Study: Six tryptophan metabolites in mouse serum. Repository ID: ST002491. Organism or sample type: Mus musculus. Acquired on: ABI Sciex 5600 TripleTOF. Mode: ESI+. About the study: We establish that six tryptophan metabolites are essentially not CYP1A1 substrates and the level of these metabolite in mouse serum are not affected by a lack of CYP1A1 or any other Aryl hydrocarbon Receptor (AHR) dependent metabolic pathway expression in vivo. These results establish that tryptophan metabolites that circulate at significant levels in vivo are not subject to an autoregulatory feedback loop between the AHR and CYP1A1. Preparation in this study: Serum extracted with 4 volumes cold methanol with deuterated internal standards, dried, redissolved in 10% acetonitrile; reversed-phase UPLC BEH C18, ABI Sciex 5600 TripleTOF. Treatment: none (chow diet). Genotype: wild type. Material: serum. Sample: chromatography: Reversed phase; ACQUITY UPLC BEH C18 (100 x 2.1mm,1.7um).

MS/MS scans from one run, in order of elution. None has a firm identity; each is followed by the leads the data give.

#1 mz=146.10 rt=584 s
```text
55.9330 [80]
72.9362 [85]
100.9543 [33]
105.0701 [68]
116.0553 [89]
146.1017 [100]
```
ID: Likely inorganic or metal-containing ion. This scan alone may not settle the call.

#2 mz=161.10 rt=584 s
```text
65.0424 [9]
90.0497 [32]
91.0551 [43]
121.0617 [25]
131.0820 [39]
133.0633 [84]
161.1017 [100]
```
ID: Likely inorganic or metal-containing ion. This scan alone may not settle the call.

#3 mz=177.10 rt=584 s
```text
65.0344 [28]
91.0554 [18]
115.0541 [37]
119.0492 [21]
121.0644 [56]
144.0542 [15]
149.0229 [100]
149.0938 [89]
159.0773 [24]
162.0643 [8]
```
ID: Likely inorganic or metal-containing ion. This scan alone may not settle the call.

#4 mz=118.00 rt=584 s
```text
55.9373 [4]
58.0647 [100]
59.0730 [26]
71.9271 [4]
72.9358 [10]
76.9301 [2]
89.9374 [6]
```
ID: Likely inorganic or metal-containing ion. This scan alone may not settle the call.

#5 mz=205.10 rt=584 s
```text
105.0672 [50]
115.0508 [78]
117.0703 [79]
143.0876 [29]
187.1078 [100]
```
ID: Likely inorganic or metal-containing ion. This scan alone may not settle the call.

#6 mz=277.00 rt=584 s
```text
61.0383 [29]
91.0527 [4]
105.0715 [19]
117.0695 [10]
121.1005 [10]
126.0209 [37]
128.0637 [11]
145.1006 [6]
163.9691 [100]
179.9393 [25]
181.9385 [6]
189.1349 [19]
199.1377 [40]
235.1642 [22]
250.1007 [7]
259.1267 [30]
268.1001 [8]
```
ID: Likely inorganic or metal-containing ion. This scan alone may not settle the call.

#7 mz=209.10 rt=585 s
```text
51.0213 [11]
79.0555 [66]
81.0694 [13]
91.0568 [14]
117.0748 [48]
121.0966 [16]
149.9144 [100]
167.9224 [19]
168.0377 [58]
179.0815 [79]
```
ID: Likely inorganic or metal-containing ion. This scan alone may not settle the call.

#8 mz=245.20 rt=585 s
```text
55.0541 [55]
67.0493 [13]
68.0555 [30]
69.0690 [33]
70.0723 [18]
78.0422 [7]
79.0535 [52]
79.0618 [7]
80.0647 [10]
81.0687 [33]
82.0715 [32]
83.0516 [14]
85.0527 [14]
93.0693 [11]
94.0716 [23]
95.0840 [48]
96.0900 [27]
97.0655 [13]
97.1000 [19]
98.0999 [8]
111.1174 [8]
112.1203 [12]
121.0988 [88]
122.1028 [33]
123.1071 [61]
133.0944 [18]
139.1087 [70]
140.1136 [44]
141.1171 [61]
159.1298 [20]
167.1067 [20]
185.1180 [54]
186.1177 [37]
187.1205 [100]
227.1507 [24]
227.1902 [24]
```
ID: Likely inorganic or metal-containing ion. This scan alone may not settle the call.
